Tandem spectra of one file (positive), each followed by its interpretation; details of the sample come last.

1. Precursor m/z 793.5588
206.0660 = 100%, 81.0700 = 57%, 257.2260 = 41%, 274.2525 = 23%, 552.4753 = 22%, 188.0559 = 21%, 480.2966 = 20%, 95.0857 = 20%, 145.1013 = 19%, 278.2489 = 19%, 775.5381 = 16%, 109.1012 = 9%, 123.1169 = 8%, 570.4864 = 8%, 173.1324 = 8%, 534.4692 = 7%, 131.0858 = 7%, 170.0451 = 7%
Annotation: No confident match or formula. Observed at 5.8 min.

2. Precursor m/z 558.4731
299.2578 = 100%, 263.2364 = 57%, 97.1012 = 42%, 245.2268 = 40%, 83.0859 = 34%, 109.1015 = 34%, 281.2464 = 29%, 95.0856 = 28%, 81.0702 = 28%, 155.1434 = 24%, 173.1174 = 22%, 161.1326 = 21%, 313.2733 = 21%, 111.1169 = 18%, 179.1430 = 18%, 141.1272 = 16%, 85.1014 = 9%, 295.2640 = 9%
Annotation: Ion C32H64NO6+, likely [M+NH4]+ of C32H60O6; structure open. Observed at 6.8 min.
Peak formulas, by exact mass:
81.0702 C6H9+
83.0859 C6H11+
85.1014 C6H13+
95.0856 C7H11+
97.1012 C7H13+
109.1015 C8H13+
111.1169 C8H15+
141.1272 C9H17O+
155.1434 C10H19O+
161.1326 C12H17+
173.1174 C9H17O3+
179.1430 C12H19O+
245.2268 C18H29+
263.2364 C18H31O+
295.2640 C19H35O2+
299.2578 C18H35O3+
313.2733 C19H37O3+

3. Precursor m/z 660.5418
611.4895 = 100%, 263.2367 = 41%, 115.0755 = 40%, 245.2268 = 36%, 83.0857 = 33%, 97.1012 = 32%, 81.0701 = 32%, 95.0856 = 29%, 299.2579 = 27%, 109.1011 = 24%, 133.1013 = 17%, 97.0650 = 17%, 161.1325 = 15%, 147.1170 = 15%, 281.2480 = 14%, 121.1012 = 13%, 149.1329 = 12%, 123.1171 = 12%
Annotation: Formula candidates: C37H74NO8+ 0.75. Assuming C37H74NO8+: assigned ions: 611.4895 C36H67O7+, 299.2579 C18H35O3+, 281.2480 C18H33O2+, 263.2367 C18H31O+, 245.2268 C18H29+, 161.1325 C12H17+, 149.1329 C11H17+, 147.1170 C11H15+, 133.1013 C10H13+, 123.1171 C9H15+, 121.1012 C9H13+, 115.0755 C6H11O2+, 109.1011 C8H13+, 97.1012 C7H13+, 97.0650 C6H9O+, 95.0856 C7H11+, 83.0857 C6H11+, 81.0701 C6H9+. Observed at 7.1 min.

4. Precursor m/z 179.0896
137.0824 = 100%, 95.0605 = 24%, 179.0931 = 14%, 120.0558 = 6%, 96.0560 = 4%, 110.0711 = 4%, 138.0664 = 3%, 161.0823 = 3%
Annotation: Unknown. Observed at 6.8 min.

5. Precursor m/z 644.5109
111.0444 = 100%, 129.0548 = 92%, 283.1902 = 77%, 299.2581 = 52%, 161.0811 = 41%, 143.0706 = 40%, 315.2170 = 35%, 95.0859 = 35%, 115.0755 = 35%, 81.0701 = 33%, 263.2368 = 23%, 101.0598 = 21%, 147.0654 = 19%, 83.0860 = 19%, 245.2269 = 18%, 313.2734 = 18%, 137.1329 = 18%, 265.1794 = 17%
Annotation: Best ion formula, uncertain: C36H70NO8+. Observed at 6.1 min.
Peak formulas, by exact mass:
81.0701 C6H9+
83.0860 C6H11+
95.0859 C7H11+
101.0598 C5H9O2+
111.0444 C6H7O2+
115.0755 C6H11O2+
129.0548 C6H9O3+
137.1329 C10H17+
143.0706 C7H11O3+
147.0654 C6H11O4+
161.0811 C7H13O4+
245.2269 C18H29+
263.2368 C18H31O+
265.1794 C16H25O3+
283.1902 C16H27O4+
299.2581 C18H35O3+
313.2734 C19H37O3+
315.2170 C17H31O5+

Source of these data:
Instrument: Q Exactive
Method: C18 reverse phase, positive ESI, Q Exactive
Run type: blank
Project: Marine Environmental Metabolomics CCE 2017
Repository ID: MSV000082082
